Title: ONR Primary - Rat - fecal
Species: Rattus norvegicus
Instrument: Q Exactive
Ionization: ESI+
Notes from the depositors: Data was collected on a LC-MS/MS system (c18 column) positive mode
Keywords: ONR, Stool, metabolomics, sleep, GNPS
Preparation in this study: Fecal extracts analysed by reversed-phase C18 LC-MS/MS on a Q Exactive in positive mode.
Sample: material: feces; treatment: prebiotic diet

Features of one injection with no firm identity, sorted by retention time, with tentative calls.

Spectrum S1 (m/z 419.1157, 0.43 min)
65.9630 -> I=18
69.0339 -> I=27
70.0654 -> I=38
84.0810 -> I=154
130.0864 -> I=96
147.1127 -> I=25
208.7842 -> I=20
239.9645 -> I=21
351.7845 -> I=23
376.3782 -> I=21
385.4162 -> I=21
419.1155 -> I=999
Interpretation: Low-mass fragments fit 147.1127 C6H15N2O2+, 130.0864 C6H12NO2+, 84.0810 C5H10N+, 70.0654 C4H8N+, 69.0339 C4H5O+. Formula: undetermined. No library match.

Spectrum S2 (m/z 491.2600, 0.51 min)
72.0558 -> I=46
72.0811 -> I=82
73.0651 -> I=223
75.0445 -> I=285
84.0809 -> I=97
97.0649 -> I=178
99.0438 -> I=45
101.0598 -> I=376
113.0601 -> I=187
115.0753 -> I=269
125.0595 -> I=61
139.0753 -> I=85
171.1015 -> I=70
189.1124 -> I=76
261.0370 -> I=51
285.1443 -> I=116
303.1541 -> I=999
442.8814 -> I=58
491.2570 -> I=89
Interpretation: Low-mass fragments fit 115.0753 C6H11O2+, 113.0601 C6H9O2+, 101.0598 C5H9O2+, 97.0649 C6H9O+, 84.0809 C5H10N+, 75.0445 C3H7O2+, 73.0651 C4H9O+, 72.0811 C4H10N+. Ranked ion formulas (unconfirmed): C22H39N2O10+, score 0.32. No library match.

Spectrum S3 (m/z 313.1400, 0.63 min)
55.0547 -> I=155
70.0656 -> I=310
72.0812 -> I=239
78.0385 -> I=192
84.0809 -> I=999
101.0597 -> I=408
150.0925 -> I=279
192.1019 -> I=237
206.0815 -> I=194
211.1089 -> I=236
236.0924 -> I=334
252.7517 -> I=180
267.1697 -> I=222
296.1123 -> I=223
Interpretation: Best ion formula, uncertain: C14H21N2O6+. A better scan would help confirm this. Confidence 0.71.

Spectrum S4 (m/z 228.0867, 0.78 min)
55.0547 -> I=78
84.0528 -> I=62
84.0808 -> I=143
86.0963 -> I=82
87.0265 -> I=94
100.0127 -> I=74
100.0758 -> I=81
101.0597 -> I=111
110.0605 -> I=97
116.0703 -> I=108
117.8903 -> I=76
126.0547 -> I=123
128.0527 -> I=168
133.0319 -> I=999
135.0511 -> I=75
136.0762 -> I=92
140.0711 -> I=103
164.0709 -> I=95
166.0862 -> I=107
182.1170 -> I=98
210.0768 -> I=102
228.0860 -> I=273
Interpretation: Neutral losses: H2O to 210.0768. Best ion formula, uncertain: C10H14NO5+. This ion alone may not settle the call.

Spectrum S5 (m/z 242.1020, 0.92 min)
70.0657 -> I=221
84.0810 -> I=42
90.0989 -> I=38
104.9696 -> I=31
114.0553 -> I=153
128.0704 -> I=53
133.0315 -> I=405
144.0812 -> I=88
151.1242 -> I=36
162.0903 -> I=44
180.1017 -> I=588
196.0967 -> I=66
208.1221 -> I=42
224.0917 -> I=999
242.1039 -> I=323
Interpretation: Neutral losses: H2O to 224.0917. Ion C11H16NO5+, likely [M+H]+ of C11H15NO5; structure open. Class: Carboxylic acids and derivatives. Confidence 0.83.
Ranked candidates for C11H15NO5 [M+H]+: O=C(O)CC=CCC(=O)N1CCCC1C(=O)O (in silico) 18% | something else 82%

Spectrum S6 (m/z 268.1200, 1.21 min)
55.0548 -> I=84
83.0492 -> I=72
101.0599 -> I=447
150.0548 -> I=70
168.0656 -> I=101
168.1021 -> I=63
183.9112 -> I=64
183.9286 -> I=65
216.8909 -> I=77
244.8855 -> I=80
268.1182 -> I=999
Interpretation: Low-mass fragments fit 168.0656 C8H10NO3+, 101.0599 C5H9O2+, 83.0492 C5H7O+, 55.0548 C4H7+. Ranked ion formulas (unconfirmed): C10H22NO5S+, score 0.19. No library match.

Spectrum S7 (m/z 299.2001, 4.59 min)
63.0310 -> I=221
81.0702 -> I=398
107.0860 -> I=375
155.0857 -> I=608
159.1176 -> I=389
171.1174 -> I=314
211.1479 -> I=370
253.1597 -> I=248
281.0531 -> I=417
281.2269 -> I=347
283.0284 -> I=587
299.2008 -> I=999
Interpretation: Neutral losses: C2H6O to 253.1597. Best ion formula, uncertain: C20H27O2+. Confidence 0.82.
Ranked candidates: CCC12CCC3C(C=CC4=CC(=O)CCC43C)C1CCC2=O as [M+H]+ 22% | Cyrneine a, CC(C)C1=C2C3=CC=C(C=O)CC(O)C3(C)CCC2(C)C(O)C1 as [M+H-H2O]+ 4% | C=C1C(=C)C2C3COC(=O)C3(C)CCC2C2(C)CCCC=C12 as [M+H]+ 3% | something else 71%

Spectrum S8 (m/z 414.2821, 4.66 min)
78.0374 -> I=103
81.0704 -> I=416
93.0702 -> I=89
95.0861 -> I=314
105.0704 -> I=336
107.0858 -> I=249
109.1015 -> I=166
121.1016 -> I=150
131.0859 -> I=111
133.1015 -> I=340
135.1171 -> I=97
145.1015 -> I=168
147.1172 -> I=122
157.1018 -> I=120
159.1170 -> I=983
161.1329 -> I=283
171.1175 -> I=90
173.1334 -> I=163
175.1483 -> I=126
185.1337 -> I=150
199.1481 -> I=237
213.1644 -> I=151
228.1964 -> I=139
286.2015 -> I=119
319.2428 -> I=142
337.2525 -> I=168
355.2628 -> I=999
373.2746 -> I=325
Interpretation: Best ion formula, uncertain: C26H40NOS+. This ion alone may not settle the call. Confidence 0.82.

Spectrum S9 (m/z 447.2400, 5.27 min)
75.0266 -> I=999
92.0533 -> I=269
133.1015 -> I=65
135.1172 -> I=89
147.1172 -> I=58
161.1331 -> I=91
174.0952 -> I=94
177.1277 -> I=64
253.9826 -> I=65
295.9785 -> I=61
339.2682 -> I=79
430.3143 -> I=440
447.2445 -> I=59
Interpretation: Low-mass fragments fit 161.1331 C12H17+, 147.1172 C11H15+, 135.1172 C10H15+, 133.1015 C10H13+. Formula: undetermined. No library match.

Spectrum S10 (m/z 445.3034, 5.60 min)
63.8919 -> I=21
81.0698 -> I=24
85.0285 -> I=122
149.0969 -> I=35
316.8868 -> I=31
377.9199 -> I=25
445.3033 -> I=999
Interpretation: Low-mass fragments fit 85.0285 C4H5O2+, 81.0698 C6H9+. Formula: undetermined. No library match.

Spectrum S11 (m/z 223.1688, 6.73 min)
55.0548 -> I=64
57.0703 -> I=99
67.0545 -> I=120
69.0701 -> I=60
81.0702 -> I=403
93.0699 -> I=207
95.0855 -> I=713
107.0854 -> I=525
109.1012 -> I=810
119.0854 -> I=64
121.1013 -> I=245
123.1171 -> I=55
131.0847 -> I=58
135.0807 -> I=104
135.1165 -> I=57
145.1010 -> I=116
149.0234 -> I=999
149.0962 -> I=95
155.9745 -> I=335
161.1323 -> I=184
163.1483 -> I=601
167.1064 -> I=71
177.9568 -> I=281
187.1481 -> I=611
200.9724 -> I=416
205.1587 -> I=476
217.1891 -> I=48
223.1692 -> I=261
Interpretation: Neutral losses: H2O to 205.1587, 2 H2O to 187.1481, C2H4O2 to 163.1483. The ion is C14H23O2+. Confidence 1.00.

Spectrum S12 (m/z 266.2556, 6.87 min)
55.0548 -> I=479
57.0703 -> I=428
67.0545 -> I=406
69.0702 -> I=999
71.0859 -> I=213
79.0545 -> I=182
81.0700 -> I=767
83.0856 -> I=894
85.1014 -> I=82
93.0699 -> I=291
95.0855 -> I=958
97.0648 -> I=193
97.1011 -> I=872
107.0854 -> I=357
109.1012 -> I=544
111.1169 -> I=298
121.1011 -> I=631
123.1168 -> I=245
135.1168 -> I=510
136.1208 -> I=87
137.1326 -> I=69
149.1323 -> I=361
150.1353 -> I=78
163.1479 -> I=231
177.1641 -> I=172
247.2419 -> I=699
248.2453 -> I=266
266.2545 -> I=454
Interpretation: Tentatively the lipid FA 18:1 (C18H34O2, [M+H-H2O]+). The selected precursor is its M+1 isotope peak. Confidence 0.57.
